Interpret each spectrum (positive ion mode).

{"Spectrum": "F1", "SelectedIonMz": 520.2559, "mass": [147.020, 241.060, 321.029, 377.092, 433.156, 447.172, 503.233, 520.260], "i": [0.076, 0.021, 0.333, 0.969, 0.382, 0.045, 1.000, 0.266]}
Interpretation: Precursor loses NH3 to 503.233. Formula candidates: C33H34N3O3+, score 0.22. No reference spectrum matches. tR 2.6 min.

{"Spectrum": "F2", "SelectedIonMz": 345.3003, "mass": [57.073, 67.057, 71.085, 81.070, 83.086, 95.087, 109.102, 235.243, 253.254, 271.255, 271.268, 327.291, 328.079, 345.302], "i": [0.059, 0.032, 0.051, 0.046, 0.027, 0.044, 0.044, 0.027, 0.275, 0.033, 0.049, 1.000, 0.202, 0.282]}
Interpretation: Tentatively the lipid MG 17:0 (C20H40O4, [M+H]+). (p = 0.62). tR 3.2 min.
Peak formulas, by exact mass: 71.085 C5H11+ | 81.070 C6H9+ | 109.102 C8H13+ | 253.254 C17H33O+ loss of C3H8O3 | 327.291 C20H39O3+ loss of H2O | 345.302 C20H41O4+ precursor

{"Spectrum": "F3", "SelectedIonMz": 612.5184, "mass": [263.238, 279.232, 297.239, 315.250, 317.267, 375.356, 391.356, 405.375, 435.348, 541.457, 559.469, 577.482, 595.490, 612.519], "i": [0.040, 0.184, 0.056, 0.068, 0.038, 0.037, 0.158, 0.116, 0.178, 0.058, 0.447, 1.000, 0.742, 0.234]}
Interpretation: Best ion formula, uncertain: C36H70NO6+. This ion alone may not settle the call. (p = 0.85). tR 2.4 min.
Peak formulas, by exact mass: 263.238 C18H31O+ | 279.232 C18H31O2+ | 391.356 C26H47O2+ | 405.375 C27H49O2+ | 577.482 C36H65O5+ loss of H2O + NH3 | 612.519 C36H70NO6+ precursor

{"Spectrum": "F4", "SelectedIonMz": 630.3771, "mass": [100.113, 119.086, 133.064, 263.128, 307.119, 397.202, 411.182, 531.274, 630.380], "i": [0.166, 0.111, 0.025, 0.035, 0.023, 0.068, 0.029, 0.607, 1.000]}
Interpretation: Fragments with one fitting formula: 119.086 C9H11+, 100.113 C6H14N+. Formula candidates: C39H52NO6+, score 0.20. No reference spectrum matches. tR 2.9 min.

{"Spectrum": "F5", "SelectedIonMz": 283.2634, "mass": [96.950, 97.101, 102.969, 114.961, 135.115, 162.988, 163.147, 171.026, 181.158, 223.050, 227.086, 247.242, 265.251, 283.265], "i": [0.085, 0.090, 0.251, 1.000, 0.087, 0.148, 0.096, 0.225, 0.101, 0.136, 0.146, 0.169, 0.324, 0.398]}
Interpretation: The ion is C18H35O2+. Much of the strong signal is not assigned to this ion. tR 3.2 min.

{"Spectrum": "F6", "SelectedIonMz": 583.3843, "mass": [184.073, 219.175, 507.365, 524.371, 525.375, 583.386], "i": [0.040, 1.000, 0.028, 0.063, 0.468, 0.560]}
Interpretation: Best ion formula, uncertain: C33H51N4O5+. (p = 0.57). tR 2.6 min.
Peak formulas, by exact mass: 219.175 C15H23O+ | 583.386 C33H51N4O5+ precursor
Structure candidates for C33H47N3O5 [M+NH4]+, most likely first: CC(C)(C)c1cc(Cn2c(=O)[nH]c(=O)n(Cc3cc(C(C)(C)C)c(O)c(C(C)(C)C)c3)c2=O)cc(C(C)(C)C)c1O: 0.46 | something else: 0.54

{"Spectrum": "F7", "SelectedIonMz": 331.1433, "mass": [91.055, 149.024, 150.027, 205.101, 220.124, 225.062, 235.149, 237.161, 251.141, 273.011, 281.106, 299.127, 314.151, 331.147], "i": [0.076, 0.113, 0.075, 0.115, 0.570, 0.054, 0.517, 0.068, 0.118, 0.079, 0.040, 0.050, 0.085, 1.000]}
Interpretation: Fragments with one fitting formula: 91.055 C7H7+. Formula candidates: C18H20FN2O3+, score 0.09. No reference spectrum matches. tR 2.5 min.

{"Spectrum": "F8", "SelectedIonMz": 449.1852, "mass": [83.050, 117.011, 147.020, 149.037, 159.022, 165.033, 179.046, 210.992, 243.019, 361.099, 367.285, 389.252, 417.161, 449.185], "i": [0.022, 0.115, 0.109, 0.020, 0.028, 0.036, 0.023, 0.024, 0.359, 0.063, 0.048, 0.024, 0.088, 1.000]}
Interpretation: Precursor loses CH4O to 417.161. Fragments with one fitting formula: 83.050 C5H7O+. No confident formula. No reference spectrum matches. tR 3.3 min.

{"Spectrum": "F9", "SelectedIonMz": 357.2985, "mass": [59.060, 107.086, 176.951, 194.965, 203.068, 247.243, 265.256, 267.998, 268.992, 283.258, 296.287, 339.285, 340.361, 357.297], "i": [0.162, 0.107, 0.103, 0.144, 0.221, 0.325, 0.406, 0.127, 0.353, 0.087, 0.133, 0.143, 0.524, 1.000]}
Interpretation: Fragments with one fitting formula: 107.086 C8H11+, 59.060 C2H7N2+. No confident formula. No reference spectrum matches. tR 3.0 min.

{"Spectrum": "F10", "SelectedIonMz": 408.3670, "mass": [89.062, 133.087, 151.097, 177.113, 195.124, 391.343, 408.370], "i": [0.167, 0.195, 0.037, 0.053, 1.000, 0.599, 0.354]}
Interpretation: [M+NH4]+ of C22H46O5; a weak lead is 2-[2-[2-(2-tetradecoxyethoxy)ethoxy]ethoxy]ethanol, CCCCCCCCCCCCCCOCCOCCOCCOCCO or something close to it. Class: Organooxygen compounds. (p = 0.51). tR 2.7 min.
Peak formulas, by exact mass: 195.124 C8H19O5+ | 391.343 C22H47O5+ loss of NH3 | 408.370 C22H50NO5+ precursor
Structure candidates for C22H46O5 [M+NH4]+, most likely first: 2-[2-[2-(2-tetradecoxyethoxy)ethoxy]ethoxy]ethanol, CCCCCCCCCCCCCCOCCOCCOCCOCCO: 0.51 | something else: 0.49

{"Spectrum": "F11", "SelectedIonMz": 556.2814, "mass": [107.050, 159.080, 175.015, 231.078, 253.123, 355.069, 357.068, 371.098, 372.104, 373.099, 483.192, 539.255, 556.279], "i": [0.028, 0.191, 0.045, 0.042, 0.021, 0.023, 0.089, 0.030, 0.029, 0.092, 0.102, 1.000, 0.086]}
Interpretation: Formula candidates: C30H39FN3O6+, score 0.15. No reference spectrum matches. tR 3.0 min.

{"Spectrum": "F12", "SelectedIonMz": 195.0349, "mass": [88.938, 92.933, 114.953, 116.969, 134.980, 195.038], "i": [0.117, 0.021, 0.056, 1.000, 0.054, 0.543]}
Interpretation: Reads as inorganic or metal-containing ion. (p = 0.80). tR 2.4 min.

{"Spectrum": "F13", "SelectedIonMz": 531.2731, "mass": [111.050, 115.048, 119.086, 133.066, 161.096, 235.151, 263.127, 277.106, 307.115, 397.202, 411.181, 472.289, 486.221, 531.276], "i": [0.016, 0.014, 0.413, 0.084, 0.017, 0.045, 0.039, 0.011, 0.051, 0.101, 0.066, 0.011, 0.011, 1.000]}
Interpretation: Best ion formula, uncertain: C33H39O6+. This ion alone may not settle the call. (p = 0.87). tR 2.4 min.
Peak formulas, by exact mass: 119.086 C9H11+ | 161.096 C11H13O+ | 397.202 C24H29O5+ loss of C9H10O | 411.181 C24H27O6+ loss of C9H12 | 531.276 C33H39O6+ precursor

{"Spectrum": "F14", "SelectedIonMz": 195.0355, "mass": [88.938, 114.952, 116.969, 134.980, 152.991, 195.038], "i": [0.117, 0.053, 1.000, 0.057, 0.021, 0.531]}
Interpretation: Reads as inorganic or metal-containing ion. (p = 0.80). tR 3.3 min.

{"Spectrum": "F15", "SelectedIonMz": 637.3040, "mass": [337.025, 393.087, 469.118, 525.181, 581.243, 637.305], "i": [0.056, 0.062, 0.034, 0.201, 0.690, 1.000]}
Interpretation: Best ion formula, uncertain: C33H51O8P2+. This ion alone may not settle the call. (p = 0.76). tR 2.7 min.
Peak formulas, by exact mass: 393.087 C15H23O8P2+ | 469.118 C21H27O8P2+ loss of C12H24 | 525.181 C25H35O8P2+ loss of C8H16 | 581.243 C29H43O8P2+ loss of C4H8 | 637.305 C33H51O8P2+ precursor

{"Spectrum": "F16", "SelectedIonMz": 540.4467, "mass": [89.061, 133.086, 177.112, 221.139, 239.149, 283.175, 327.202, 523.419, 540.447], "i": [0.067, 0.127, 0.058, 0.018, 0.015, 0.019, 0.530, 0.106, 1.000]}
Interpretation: Likely formula C28H58O8 ([M+NH4]+, ion C28H62NO8+). (p = 0.87). tR 2.5 min.
Peak formulas, by exact mass: 327.202 C14H31O8+ | 523.419 C28H59O8+ loss of NH3 | 540.447 C28H62NO8+ precursor
Structure candidates for C28H58O8 [M+NH4]+, most likely first: CCCCCCCCCCCCCCOCCOCCOCCOCCOCCOCCOCCO: 0.26 | CCCCCCCCCCCCC(C)OCCOCCOCCOCCOCCOCCOCCO (in silico): 0.06 | something else: 0.68

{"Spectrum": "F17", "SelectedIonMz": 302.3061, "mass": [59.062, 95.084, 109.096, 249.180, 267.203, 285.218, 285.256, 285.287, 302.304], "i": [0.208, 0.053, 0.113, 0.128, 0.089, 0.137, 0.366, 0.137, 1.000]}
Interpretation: The ion is C18H40NO2+. This scan alone may not settle the call. tR 3.2 min.

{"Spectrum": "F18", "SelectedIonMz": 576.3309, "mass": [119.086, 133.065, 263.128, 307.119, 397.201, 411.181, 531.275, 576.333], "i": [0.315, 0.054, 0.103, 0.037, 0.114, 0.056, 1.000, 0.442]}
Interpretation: Precursor loses C2H7N to 531.275. Fragments with one fitting formula: 119.086 C9H11+. Formula candidates: C35H46NO6+, score 0.23. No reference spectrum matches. tR 2.9 min.

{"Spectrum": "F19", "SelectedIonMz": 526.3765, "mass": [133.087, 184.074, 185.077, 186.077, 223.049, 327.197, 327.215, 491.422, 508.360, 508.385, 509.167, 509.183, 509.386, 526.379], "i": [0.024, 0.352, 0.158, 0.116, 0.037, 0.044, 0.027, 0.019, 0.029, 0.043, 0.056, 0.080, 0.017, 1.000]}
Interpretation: Best ion formula, uncertain: C26H55NO7P+. What was isolated is the M+2 isotope of that ion. tR 2.4 min.

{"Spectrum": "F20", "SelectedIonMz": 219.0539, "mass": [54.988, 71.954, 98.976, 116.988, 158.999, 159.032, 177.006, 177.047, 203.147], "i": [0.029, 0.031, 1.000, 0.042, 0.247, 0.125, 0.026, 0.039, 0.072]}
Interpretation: Reads as metal adduct ion. (p = 0.60). tR 3.1 min.

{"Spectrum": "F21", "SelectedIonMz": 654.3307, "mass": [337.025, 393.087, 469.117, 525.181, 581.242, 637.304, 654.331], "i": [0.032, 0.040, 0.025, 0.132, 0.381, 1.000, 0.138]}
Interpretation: [M+NH4]+ of C33H50O8P2; best candidate, uncertain: CC(C)(C)c1ccc(OP2(=O)OCC3(CO2)COP(=O)(Oc2ccc(C(C)(C)C)cc2C(C)(C)C)OC3)c(C(C)(C)C)c1. (p = 0.63). tR 2.8 min.
Peak formulas, by exact mass: 393.087 C15H23O8P2+ | 525.181 C25H35O8P2+ loss of C8H19N | 581.242 C29H43O8P2+ loss of C4H11N | 637.304 C33H51O8P2+ loss of NH3 | 654.331 C33H54NO8P2+ precursor
Structure candidates for C33H50O8P2 [M+NH4]+, most likely first: CC(C)(C)c1ccc(OP2(=O)OCC3(CO2)COP(=O)(Oc2ccc(C(C)(C)C)cc2C(C)(C)C)OC3)c(C(C)(C)C)c1: 0.63 | something else: 0.37

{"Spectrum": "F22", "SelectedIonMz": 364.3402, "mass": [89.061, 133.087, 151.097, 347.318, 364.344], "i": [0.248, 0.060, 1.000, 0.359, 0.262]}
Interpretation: Likely 2-[2-(2-tetradecoxyethoxy)ethoxy]ethanol, CCCCCCCCCCCCCCOCCOCCOCCO or a close isomer (C20H42O4, [M+NH4]+). Class: Organooxygen compounds. (p = 0.72). tR 2.8 min.
Peak formulas, by exact mass: 151.097 C6H15O4+ | 347.318 C20H43O4+ loss of NH3 | 364.344 C20H46NO4+ precursor
Structure candidates for C20H42O4 [M+NH4]+, most likely first: 2-[2-(2-tetradecoxyethoxy)ethoxy]ethanol, CCCCCCCCCCCCCCOCCOCCOCCO: 0.72 | something else: 0.28

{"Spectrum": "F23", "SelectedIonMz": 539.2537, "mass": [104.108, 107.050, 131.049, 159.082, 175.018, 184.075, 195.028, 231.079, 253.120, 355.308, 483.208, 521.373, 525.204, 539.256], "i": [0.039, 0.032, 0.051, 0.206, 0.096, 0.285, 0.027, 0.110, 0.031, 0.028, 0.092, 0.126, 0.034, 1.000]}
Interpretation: Fragments with one fitting formula: 107.050 C7H7O+, 104.108 C5H14NO+. No confident formula. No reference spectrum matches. tR 3.1 min.

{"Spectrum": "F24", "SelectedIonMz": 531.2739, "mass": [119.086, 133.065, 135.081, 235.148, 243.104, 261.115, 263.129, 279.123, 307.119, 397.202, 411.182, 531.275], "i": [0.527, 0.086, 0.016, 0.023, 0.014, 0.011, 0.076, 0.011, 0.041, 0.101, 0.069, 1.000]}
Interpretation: Best ion formula, uncertain: C33H39O6+. This ion alone may not settle the call. (p = 0.72). tR 3.1 min.
Peak formulas, by exact mass: 119.086 C9H11+ | 133.065 C9H9O+ | 235.148 C18H19+ | 263.129 C15H19O4+ | 307.119 C16H19O6+ | 397.202 C24H29O5+ loss of C9H10O | 411.182 C24H27O6+ loss of C9H12 | 531.275 C33H39O6+ precursor

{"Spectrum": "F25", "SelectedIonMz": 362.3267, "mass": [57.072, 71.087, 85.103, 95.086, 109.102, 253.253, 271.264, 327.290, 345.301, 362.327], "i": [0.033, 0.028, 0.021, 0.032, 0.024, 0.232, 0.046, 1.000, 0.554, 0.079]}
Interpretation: Likely the lipid MG 17:0 (C20H40O4, [M+NH4]+). (p = 0.83). tR 3.2 min.
Peak formulas, by exact mass: 253.253 C17H33O+ loss of C3H11NO3 | 271.264 C17H35O2+ loss of C3H9NO2 | 327.290 C20H39O3+ loss of H2O + NH3 | 345.301 C20H41O4+ loss of NH3 | 362.327 C20H44NO4+ precursor

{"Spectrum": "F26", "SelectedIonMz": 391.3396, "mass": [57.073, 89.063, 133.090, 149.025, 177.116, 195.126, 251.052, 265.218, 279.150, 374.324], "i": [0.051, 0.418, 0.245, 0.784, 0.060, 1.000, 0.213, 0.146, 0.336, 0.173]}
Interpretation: Best ion formula, uncertain: C22H47O5+. This scan alone may not settle the call. Much of the strong signal is not assigned to this ion. tR 2.7 min.

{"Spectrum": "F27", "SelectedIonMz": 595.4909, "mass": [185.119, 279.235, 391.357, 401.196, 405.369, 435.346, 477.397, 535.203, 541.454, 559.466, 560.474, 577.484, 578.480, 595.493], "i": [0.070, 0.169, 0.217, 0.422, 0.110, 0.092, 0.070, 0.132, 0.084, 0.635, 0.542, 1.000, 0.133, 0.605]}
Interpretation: The ion is C36H67O6+. This scan alone may not settle the call. tR 2.4 min.

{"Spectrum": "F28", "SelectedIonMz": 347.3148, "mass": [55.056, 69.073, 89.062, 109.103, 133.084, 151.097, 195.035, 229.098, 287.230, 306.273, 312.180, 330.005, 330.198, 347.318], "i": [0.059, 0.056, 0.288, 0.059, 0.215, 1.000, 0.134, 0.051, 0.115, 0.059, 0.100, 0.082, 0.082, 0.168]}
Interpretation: [M+H]+ of C20H42O4; a weak lead is 2-[2-(2-tetradecoxyethoxy)ethoxy]ethanol, CCCCCCCCCCCCCCOCCOCCOCCO or something close to it. Class: Organooxygen compounds. (p = 0.50). tR 2.8 min.
Peak formulas, by exact mass: 151.097 C6H15O4+ loss of C14H28 | 347.318 C20H43O4+ precursor
Structure candidates for C20H42O4 [M+H]+, most likely first: 2-[2-(2-tetradecoxyethoxy)ethoxy]ethanol, CCCCCCCCCCCCCCOCCOCCOCCO: 0.41 | 2-[2-(2-tetradecan-7-yloxyethoxy)ethoxy]ethanol, CCCCCCCC(CCCCCC)OCCOCCOCCO: 0.04 | 2-[2-(2-tetradecan-5-yloxyethoxy)ethoxy]ethanol, CCCCCCCCCC(CCCC)OCCOCCOCCO: 0.04 | 2-[2-(2-tetradecan-2-yloxyethoxy)ethoxy]ethanol, CCCCCCCCCCCCC(C)OCCOCCOCCO: 0.03 | something else: 0.48

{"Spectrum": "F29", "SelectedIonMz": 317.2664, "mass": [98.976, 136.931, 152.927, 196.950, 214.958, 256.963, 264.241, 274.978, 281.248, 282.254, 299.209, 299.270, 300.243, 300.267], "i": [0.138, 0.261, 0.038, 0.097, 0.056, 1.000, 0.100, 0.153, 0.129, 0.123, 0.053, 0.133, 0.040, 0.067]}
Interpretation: Best ion formula, uncertain: C18H37O4+. This scan alone may not settle the call. Much of the strong signal is not assigned to this ion. tR 2.9 min.

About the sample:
Species: Homo sapiens
Study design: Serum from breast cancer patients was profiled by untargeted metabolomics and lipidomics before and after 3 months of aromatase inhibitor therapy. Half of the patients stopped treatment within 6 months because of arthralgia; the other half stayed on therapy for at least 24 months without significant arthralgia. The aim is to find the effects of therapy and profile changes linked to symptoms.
Sample metadata: method: positive mode; material: serum; treatment: before aromatase inhibitor therapy; clinical group: stopped therapy within 6 months due to arthralgia; time: baseline
Title: Metabolomics Workbench ST000695 - GNPS - Pilot metabolomics study of aromatase inhibitor associated arthralgias
